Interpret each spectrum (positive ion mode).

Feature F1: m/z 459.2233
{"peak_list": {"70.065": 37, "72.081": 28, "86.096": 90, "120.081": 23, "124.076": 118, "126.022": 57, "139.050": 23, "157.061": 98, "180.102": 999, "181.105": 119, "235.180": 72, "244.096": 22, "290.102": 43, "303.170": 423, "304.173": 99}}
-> Fragments with one fitting formula: 86.096 C5H12N+. Candidate ion formulas, none certain: C23H31N4O6+ (100% of fragment height). Retention time: 175 s.

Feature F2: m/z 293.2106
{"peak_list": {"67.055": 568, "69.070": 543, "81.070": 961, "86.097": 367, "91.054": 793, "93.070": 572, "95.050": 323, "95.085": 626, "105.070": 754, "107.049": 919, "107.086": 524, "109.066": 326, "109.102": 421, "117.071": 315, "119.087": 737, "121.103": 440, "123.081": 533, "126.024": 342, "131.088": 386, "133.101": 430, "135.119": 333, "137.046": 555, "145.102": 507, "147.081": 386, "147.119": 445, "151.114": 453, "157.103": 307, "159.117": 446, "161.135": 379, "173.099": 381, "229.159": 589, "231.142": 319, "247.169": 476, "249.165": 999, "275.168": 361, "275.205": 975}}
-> Losses from the precursor: C2H6O to 247.169. Fragments with one fitting formula: 159.117 C12H15+, 145.102 C11H13+, 133.101 C10H13+, 109.102 C8H13+, 107.086 C8H11+, 105.070 C8H9+, 95.085 C7H11+, 95.050 C6H7O+, 93.070 C7H9+, 91.054 C7H7+, 86.097 C5H12N+, 81.070 C6H9+, 69.070 C5H9+, 67.055 C5H7+. Often a marker: 91.054 (benzyl or tropylium), 86.097 (leucine or isoleucine immonium); isomers are possible. Retention time: 180 s.

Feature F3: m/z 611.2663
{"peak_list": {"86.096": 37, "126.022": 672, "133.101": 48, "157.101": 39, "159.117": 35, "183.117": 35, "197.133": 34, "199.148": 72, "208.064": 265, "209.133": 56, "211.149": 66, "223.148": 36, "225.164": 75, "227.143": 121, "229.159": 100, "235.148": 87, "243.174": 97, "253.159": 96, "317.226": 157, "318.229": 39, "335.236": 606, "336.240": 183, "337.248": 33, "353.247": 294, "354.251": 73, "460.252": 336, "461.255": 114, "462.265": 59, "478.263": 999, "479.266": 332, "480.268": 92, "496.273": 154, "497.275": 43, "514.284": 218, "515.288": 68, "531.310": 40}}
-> Ion C26H47N2O10S2+, likely [M+NH4]+ of C26H43NO10S2; structure open. Retention time: 177 s.
Ranked candidates for C26H43NO10S2 [M+NH4]+: CC(CCC(=O)NCCS(=O)(=O)O)C1CCC2C3C(=O)CC4CC(OS(=O)(=O)O)CCC4(C)C3CC(O)C12C (in silico), p=6%; CC(CCC(=O)NCCS(=O)(=O)O)C1CCC2C3C(OS(=O)(=O)O)CC4CC(=O)CCC4(C)C3CC(O)C12C (in silico), p=4%; none of these, p=90%
Peaks: 514.284 C26H44NO7S+; 496.273 C23H46NO6S2+; 243.174 C17H23O+; 229.159 C16H21O+; 227.143 C16H19O+; 225.164 C17H21+; 211.149 C16H19+; 208.064 C7H14NO4S+; 199.148 C15H19+; 133.101 C10H13+; 126.022 C2H8NO3S+

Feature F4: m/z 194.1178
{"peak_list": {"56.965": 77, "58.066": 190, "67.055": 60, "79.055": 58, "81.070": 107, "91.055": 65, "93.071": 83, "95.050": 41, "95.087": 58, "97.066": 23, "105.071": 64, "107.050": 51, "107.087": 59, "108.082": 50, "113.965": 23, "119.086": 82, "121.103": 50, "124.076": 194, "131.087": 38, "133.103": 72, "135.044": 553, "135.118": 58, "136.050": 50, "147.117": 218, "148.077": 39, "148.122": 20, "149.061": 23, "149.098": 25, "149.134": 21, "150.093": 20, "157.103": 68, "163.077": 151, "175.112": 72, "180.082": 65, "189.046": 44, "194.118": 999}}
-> Ion C11H16NO2+, likely [M+H]+ of C11H15NO2; structure open. Retention time: 173 s.
Ranked candidates for C11H15NO2 [M+H]+: 3,4-Methylenedioxy-N-methylamphetamine (MDMA), CNC(C)Cc1ccc2c(c1)OCO2, p=48%; none of these, p=52%
Peaks: 194.118 C11H16NO2+ (precursor); 148.077 C9H10NO+; 135.044 C8H7O2+; 124.076 C7H10NO+; 119.086 C9H11+; 108.082 C7H10N+; 107.087 C8H11+; 107.050 C7H7O+; 105.071 C8H9+; 97.066 C6H9O+; 95.087 C7H11+; 95.050 C6H7O+; 93.071 C7H9+; 91.055 C7H7+; 81.070 C6H9+; 79.055 C6H7+; 67.055 C5H7+; 58.066 C3H8N+

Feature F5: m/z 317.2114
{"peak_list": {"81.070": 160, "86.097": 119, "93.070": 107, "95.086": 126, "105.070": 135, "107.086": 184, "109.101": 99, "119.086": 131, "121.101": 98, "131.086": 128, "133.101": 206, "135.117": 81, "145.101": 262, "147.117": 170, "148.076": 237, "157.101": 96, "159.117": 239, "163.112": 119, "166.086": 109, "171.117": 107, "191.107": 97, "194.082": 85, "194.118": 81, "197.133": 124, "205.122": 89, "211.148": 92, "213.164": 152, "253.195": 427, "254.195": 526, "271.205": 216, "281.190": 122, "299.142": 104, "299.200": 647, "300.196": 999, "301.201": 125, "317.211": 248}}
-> Losses from the precursor: H2O to 299.200, 2 H2O to 281.190, CH2O2 to 271.205, CH2O2 + H2O to 253.195. Fragments with one fitting formula: 171.117 C13H15+, 159.117 C12H15+, 157.101 C12H13+, 147.117 C11H15+, 145.101 C11H13+, 135.117 C10H15+, 133.101 C10H13+, 131.086 C10H11+, 121.101 C9H13+, 119.086 C9H11+, 109.101 C8H13+, 107.086 C8H11+, 105.070 C8H9+, 95.086 C7H11+, 93.070 C7H9+, 86.097 C5H12N+, 81.070 C6H9+. Retention time: 171 s.

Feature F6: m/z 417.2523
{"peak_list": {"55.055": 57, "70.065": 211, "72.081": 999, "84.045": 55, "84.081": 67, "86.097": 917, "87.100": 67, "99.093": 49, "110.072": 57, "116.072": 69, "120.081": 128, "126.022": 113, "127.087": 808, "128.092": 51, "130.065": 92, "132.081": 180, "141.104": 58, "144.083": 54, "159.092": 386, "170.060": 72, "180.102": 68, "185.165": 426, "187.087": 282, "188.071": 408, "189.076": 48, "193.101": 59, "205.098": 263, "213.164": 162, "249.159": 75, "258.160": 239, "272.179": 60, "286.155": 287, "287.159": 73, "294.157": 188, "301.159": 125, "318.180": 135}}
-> Tentatively CC(C)CC(NC(=O)C(N)C(C)C)C(=O)NC(Cc1c[nH]c2ccccc12)C(=O)O or a related isomer (C22H32N4O4, [M+H]+). Likely class: Polypeptides. Retention time: 172 s.
Ranked candidates for C22H32N4O4 [M+H]+: CC(C)CC(NC(=O)C(N)C(C)C)C(=O)NC(Cc1c[nH]c2ccccc12)C(=O)O, p=14%; CCC(C)C(NC(=O)C(N)C(C)C)C(=O)NC(Cc1c[nH]c2ccccc12)C(=O)O, p=5%; none of these, p=81%
Peaks: 318.180 C17H24N3O3+; 286.155 C16H20N3O2+; 258.160 C15H20N3O+; 249.159 C14H21N2O2+; 213.164 C16H21+; 205.098 C11H13N2O2+; 193.101 C15H13+; 188.071 C11H10NO2+; 187.087 C11H11N2O+; 185.165 C10H21N2O+; 180.102 C10H14NO2+; 170.060 C11H8NO+; 159.092 C10H11N2+; 132.081 C9H10N+; 130.065 C9H8N+; 127.087 C6H11N2O+; 120.081 C8H10N+; 99.093 C5H11N2+; 86.097 C5H12N+; 84.081 C5H10N+; 84.045 C4H6NO+; 72.081 C4H10N+; 70.065 C4H8N+; 55.055 C4H7+

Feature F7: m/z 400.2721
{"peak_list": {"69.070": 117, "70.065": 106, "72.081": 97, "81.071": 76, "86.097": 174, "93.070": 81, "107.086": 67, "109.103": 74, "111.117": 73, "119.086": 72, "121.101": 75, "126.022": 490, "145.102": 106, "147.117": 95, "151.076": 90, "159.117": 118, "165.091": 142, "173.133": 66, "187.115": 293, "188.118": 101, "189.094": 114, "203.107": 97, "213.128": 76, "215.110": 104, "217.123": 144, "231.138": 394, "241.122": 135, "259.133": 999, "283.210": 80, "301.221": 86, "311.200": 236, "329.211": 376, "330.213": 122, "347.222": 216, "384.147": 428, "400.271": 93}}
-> Best ion formula, uncertain: C21H38NO6+. A better scan would help confirm this. Some main peaks are unassigned, so the spectrum may be mixed. Retention time: 179 s.

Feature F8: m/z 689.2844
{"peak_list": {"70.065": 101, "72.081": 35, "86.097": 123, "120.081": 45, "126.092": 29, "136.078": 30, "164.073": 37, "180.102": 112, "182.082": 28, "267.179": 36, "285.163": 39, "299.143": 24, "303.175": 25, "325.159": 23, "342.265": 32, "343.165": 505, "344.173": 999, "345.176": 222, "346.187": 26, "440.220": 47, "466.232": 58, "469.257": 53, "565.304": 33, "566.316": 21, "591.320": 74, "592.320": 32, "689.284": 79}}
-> Fragments with one fitting formula: 86.097 C5H12N+, 70.065 C4H8N+. Retention time: 172 s.

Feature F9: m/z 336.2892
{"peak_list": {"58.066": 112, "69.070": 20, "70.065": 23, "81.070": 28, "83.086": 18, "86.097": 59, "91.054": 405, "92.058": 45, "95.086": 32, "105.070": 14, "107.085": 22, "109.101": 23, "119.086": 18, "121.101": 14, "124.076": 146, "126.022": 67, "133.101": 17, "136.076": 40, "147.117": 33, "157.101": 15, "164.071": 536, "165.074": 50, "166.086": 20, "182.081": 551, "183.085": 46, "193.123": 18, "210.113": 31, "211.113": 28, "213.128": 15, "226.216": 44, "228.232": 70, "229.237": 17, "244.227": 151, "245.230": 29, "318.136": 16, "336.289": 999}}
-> Ion formula C21H38NO2+; adduct and structure open. Retention time: 175 s.

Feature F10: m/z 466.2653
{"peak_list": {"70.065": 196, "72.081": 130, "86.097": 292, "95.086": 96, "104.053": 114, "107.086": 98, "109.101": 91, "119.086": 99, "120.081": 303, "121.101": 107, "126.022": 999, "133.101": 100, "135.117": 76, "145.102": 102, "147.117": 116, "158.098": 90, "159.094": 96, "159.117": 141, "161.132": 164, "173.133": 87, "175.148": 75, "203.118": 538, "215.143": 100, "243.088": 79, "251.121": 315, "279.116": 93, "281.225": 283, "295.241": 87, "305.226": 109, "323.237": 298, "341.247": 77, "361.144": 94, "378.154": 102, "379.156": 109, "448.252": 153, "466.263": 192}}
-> Best ion formula, uncertain: C25H40NO5S+. A better scan would help confirm this. Retention time: 173 s.
Peaks: 466.263 C25H40NO5S+ (precursor); 448.252 C25H38NO4S+; 379.156 C20H27O5S+; 341.247 C23H33O2+; 323.237 C23H31O+; 305.226 C23H29+; 295.241 C22H31+; 281.225 C21H29+; 215.143 C15H19O+; 175.148 C13H19+; 173.133 C13H17+; 161.132 C12H17+; 159.117 C12H15+; 147.117 C11H15+; 145.102 C11H13+; 135.117 C10H15+; 133.101 C10H13+; 126.022 C2H8NO3S+; 121.101 C9H13+; 120.081 C8H10N+; 119.086 C9H11+; 109.101 C8H13+; 107.086 C8H11+; 104.053 C4H10NS+; 95.086 C7H11+; 86.097 C5H12N+; 72.081 C4H10N+; 70.065 C4H8N+

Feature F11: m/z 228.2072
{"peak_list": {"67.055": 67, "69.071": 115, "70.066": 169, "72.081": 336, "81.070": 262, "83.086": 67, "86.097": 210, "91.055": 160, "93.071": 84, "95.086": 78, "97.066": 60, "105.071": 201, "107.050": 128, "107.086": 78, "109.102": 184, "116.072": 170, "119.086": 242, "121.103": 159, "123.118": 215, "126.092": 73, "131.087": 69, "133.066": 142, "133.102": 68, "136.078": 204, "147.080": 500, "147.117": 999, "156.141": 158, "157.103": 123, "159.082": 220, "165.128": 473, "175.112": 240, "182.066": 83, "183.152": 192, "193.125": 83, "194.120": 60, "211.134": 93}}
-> Best ion formula, uncertain: C12H26N3O+. This spectrum alone may not be enough to confirm it. Retention time: 179 s.

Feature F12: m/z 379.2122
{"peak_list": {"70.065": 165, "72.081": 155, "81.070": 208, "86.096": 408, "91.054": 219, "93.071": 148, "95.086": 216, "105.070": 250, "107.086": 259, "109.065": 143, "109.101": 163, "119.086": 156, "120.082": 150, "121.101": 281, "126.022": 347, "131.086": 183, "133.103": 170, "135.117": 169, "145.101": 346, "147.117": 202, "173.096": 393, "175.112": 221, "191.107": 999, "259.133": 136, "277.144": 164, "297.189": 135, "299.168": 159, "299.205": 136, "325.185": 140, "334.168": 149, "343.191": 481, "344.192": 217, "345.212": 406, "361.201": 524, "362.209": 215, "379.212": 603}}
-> Losses from the precursor: H2O to 361.201, 2 H2O to 343.191. Candidate ion formulas, none certain: C22H27N4O2+ (86% of fragment height). If right, neutral C22H26N4O2, [M+H]+. If C22H27N4O2+: assigned ions: 361.201 C22H25N4O+, 343.191 C22H23N4+, 277.144 C17H17N4+, 191.107 C12H15O2+, 175.112 C12H15O+, 173.096 C12H13O+, 147.117 C11H15+, 145.101 C11H13+, 135.117 C10H15+, 131.086 C10H11+, 121.101 C9H13+, 120.082 C8H10N+, 119.086 C9H11+, 109.101 C8H13+, 109.065 C7H9O+, 107.086 C8H11+, 105.070 C8H9+, 95.086 C7H11+, 93.071 C7H9+, 91.054 C7H7+, 86.096 C5H12N+, 81.070 C6H9+, 72.081 C4H10N+, 70.065 C4H8N+. Retention time: 179 s.

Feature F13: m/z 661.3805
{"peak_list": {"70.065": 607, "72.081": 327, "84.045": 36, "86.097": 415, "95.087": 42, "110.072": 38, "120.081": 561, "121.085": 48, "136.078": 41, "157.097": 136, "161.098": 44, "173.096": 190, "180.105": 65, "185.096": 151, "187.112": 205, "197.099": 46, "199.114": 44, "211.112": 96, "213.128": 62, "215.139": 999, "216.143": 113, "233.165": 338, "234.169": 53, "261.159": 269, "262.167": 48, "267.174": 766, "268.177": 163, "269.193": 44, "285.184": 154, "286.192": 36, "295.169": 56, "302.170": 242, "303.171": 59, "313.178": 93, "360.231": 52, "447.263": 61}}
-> Fragments with one fitting formula: 120.081 C8H10N+, 86.097 C5H12N+, 72.081 C4H10N+, 70.065 C4H8N+. Often a marker: 120.081 (phenylalanine immonium), 86.097 (leucine or isoleucine immonium), 70.065 (proline immonium); isomers are possible. Retention time: 172 s.

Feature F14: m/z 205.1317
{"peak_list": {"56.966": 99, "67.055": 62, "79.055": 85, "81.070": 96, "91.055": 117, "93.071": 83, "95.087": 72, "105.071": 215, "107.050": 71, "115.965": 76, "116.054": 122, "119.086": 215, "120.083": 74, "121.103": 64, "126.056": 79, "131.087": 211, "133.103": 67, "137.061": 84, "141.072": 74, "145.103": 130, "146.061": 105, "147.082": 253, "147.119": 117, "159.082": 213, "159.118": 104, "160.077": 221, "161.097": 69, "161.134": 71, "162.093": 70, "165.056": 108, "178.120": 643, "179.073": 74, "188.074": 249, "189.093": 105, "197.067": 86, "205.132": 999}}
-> Best ion formula, uncertain: C10H18N2NaO+. A better scan would help confirm this. Retention time: 178 s.

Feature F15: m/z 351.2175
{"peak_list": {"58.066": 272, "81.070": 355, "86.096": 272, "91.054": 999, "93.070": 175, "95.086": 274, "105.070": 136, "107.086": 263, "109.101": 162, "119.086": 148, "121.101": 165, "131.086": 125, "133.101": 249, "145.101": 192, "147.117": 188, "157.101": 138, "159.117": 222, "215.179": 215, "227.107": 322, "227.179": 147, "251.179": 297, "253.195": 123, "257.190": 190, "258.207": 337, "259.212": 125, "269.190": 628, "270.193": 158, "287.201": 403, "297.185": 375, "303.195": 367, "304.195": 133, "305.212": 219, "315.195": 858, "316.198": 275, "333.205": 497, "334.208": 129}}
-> Losses from the precursor: H2O to 333.205, 2 H2O to 315.195, 3 H2O to 297.185, CH2O2 + H2O to 287.201. Fragments with one fitting formula: 159.117 C12H15+, 157.101 C12H13+, 147.117 C11H15+, 145.101 C11H13+, 133.101 C10H13+, 131.086 C10H11+, 121.101 C9H13+, 119.086 C9H11+, 109.101 C8H13+, 107.086 C8H11+, 105.070 C8H9+, 95.086 C7H11+, 93.070 C7H9+, 91.054 C7H7+, 86.096 C5H12N+, 81.070 C6H9+, 58.066 C3H8N+. Often a marker: 91.054 (benzyl or tropylium), 86.096 (leucine or isoleucine immonium); isomers are possible. Retention time: 173 s.

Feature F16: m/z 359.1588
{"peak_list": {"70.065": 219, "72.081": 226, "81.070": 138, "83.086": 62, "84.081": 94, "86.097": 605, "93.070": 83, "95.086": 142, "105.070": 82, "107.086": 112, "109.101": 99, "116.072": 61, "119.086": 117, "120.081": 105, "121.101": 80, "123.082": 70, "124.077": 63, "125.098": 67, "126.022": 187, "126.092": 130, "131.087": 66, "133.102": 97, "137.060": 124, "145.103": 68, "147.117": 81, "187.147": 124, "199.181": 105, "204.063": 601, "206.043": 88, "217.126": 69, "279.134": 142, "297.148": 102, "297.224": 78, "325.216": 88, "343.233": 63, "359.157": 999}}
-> Best ion formula, uncertain: C17H24N2NaO5+. A better scan would help confirm this. Retention time: 172 s.
Peaks: 359.157 C17H24N2NaO5+ (precursor); 206.043 C8H9NNaO4+; 204.063 C9H11NNaO3+; 187.147 C14H19+; 147.117 C11H15+; 137.060 C8H9O2+; 133.102 C10H13+; 126.092 C7H12NO+; 121.101 C9H13+; 120.081 C8H10N+; 119.086 C9H11+; 109.101 C8H13+; 107.086 C8H11+; 105.070 C8H9+; 95.086 C7H11+; 93.070 C7H9+; 86.097 C5H12N+; 84.081 C5H10N+; 83.086 C6H11+; 81.070 C6H9+; 72.081 C4H10N+; 70.065 C4H8N+

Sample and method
Organism: Mus musculus
Acquired on: Q-Exactive
Study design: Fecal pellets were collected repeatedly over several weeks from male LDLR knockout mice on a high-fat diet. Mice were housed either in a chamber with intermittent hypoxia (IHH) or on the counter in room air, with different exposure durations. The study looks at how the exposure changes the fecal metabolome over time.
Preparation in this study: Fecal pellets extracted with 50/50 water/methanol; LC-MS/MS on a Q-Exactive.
Treatment: room air control
Extract: 50/50 water/methanol
Genotype: LDLR knockout
Time: collection 3
Setting: On counter
Latitude and longitude as deposited: 32.84 N, 117.26 W
Medium: high-fat diet
Material: feces
Cage: 4
Dose: 8 weeks
Data set: Mouse Fecal Metabolites
Tags: Mouse, Fecal, Feces
MassIVE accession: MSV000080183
